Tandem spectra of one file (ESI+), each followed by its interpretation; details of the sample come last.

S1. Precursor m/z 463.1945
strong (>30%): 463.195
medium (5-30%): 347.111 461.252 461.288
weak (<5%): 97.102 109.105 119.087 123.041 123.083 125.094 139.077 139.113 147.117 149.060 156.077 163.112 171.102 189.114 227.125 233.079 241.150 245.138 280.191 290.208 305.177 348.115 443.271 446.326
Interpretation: Ion formula probably C22H32NaO9+. Estimated probability 0.53. RT = 5.3 min

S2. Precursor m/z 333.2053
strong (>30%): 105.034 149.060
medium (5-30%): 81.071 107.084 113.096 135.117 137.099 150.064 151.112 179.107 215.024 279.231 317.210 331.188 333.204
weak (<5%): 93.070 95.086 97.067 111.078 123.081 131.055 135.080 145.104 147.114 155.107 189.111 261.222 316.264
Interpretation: Ion formula probably C20H29O4+. A better scan would help confirm this. Estimated probability 0.81. RT = 5.4 min

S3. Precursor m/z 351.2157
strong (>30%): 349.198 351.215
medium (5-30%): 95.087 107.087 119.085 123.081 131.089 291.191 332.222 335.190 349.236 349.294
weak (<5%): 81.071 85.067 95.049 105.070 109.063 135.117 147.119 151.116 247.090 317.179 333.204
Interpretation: Fragments with one fitting formula: 135.117 C10H15+, 107.087 C8H11+, 105.070 C8H9+, 81.071 C6H9+. RT = 5.5 min

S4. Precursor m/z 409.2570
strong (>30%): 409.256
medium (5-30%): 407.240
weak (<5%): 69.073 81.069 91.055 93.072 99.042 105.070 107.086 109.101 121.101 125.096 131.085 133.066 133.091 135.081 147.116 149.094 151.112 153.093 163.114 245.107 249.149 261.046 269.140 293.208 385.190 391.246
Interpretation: Losses from the precursor: H2O to 391.246. Fragments with one fitting formula: 121.101 C9H13+, 109.101 C8H13+, 107.086 C8H11+, 105.070 C8H9+, 91.055 C7H7+. Often a marker: 91.055 (benzyl or tropylium); isomers are possible. RT = 5.5 min

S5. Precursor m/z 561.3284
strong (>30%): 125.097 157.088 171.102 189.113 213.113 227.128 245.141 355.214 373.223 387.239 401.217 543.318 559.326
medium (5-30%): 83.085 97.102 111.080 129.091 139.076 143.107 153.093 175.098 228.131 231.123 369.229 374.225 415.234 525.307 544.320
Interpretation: Losses from the precursor: H2O to 543.318, 2 H2O to 525.307. Ion formula probably C28H49O11+. RT = 5.5 min

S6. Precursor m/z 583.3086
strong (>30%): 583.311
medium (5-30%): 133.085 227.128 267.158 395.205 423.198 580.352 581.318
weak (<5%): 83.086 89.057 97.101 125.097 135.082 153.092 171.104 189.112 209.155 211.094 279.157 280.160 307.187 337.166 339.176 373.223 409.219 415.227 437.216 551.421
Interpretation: Ion formula C28H48NaO11+; adduct and structure open. Another ion of the same compound would help confirm this. RT = 5.5 min

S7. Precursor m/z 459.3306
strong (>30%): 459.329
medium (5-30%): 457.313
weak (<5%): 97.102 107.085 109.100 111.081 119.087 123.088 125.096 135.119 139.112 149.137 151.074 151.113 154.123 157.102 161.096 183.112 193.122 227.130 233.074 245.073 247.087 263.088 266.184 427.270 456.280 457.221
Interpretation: Fragments with one fitting formula: 157.102 C12H13+, 151.113 C10H15O+, 107.085 C8H11+, 97.102 C7H13+. RT = 5.6 min

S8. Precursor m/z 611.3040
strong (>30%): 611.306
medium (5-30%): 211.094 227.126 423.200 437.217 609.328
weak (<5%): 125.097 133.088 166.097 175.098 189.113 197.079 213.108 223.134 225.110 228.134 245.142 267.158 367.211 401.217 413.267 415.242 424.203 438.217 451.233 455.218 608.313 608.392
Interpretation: Ion formula probably C29H48NaO12+. RT = 5.6 min

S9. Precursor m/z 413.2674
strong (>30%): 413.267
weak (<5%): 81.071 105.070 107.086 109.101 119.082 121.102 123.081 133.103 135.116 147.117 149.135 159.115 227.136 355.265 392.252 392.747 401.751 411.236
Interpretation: C24H38NaO4+; most likely C24H38O4 as [M+Na]+. No structure assigned. Class: Steroids and steroid derivatives. Estimated probability 0.77. RT = 5.6 min.
Candidates for C24H38O4 [M+Na]+, with the chance of each: 12-Ketolithocholic acid, CC(CCC(=O)O)C1CCC2C3CCC4CC(O)CCC4(C)C3CC(=O)C12C (23%); Apocholic acid, CC(CCC(=O)O)C1CCC2=C3CCC4CC(O)CCC4(C)C3CC(O)C21C (15%); 3beta,6beta-Dihydroxychol-4-en-24-oic Acid, CC(CCC(=O)O)C1CCC2C3CC(O)C4=CC(O)CCC4(C)C3CCC12C (11%); CC(CCC(=O)O)C1CCC2C3CC(=O)C4CC(O)CCC4(C)C3CCC12C (4%); 3beta-Hydroxy-11-oxo-5beta-cholan-24-oic Acid, CC(CCC(=O)O)C1CCC2C3CCC4CC(O)CCC4(C)C3C(=O)CC12C (3%); other (44%)

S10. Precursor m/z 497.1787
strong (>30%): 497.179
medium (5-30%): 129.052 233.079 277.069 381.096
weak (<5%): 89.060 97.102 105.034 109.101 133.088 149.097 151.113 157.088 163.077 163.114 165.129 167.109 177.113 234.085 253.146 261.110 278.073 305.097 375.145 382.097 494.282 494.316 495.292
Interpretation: C25H30NaO9+; most likely C25H30O9 as [M+Na]+. No structure assigned. Class: Benzene and substituted derivatives. Estimated probability 0.87. RT = 5.7 min

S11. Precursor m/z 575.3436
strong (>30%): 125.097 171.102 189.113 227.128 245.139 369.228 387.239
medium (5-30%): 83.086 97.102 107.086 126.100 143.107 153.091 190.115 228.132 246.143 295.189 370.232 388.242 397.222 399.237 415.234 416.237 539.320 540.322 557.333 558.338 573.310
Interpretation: Losses from the precursor: H2O to 557.333. Ion formula probably C29H51O11+. RT = 5.7 min

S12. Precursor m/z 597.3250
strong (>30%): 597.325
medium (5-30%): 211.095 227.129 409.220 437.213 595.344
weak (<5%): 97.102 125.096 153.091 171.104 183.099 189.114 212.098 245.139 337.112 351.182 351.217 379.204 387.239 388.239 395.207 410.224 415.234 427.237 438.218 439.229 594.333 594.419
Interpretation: Ion formula C29H50NaO11+; adduct and structure open. RT = 5.7 min

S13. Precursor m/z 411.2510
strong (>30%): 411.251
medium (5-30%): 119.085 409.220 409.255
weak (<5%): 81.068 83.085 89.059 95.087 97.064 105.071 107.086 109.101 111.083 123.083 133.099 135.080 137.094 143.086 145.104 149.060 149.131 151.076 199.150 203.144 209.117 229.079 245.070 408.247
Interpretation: Ion formula probably C24H36NaO4+. Estimated probability 0.76. RT = 5.7 min

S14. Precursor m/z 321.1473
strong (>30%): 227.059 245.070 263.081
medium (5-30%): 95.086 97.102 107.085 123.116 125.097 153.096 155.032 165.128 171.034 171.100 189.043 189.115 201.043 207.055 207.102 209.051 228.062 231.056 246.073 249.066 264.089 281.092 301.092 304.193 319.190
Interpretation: Fragments with one fitting formula: 125.097 C8H13O+, 123.116 C9H15+, 107.085 C8H11+, 97.102 C7H13+, 95.086 C7H11+. RT = 5.8 min

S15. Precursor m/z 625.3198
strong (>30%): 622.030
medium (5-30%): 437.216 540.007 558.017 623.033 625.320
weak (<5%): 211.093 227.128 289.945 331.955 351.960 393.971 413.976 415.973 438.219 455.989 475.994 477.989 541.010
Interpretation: Ion formula C30H50NaO12+; adduct and structure open. Another ion of the same compound would help confirm this. Much of the strong signal is not assigned to this ion. RT = 5.8 min

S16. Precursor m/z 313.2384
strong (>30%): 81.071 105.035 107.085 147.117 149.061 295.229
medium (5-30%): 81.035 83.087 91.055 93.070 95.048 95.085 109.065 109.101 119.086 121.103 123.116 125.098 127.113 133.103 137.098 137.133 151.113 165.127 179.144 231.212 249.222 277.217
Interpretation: Losses from the precursor: H2O to 295.229, 2 H2O to 277.217. C18H33O4+; most likely C18H32O4 as [M+H]+. No structure assigned. Estimated probability 0.72. RT = 5.8 min

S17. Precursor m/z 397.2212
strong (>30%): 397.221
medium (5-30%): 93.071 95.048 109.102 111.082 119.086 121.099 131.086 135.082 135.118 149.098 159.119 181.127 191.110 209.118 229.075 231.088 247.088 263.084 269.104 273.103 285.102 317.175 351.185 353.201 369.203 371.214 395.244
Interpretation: Fragments with one fitting formula: 135.118 C10H15+, 131.086 C10H11+, 119.086 C9H11+, 109.102 C8H13+, 93.071 C7H9+. RT = 5.9 min

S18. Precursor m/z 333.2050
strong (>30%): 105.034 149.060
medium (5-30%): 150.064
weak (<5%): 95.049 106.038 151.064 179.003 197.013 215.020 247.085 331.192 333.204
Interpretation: Ion formula probably C20H29O4+. A better scan would help confirm this. Estimated probability 0.77. RT = 5.9 min

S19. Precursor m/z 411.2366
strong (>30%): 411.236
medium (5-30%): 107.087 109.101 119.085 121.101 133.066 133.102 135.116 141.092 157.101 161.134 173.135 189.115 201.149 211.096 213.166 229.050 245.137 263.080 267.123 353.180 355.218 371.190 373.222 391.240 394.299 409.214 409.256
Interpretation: Ion formula probably C20H36NaO7+. Another ion of the same compound would help confirm this. RT = 6.0 min

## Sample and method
Sample origin: Homo sapiens
MS platform: impact
Study design: Fecal metabolomics of children and adolescents with type 1 diabetes compared with healthy controls. Stool extracts were analysed by untargeted LC-MS/MS, with solvent, resuspension and no-injection blanks and standard mixes as controls.
Method: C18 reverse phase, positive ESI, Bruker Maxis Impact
Material: feces
Extract: methanol-water (1:1)
Clinical group: healthy
Dataset: SEED Grants - - Fecal
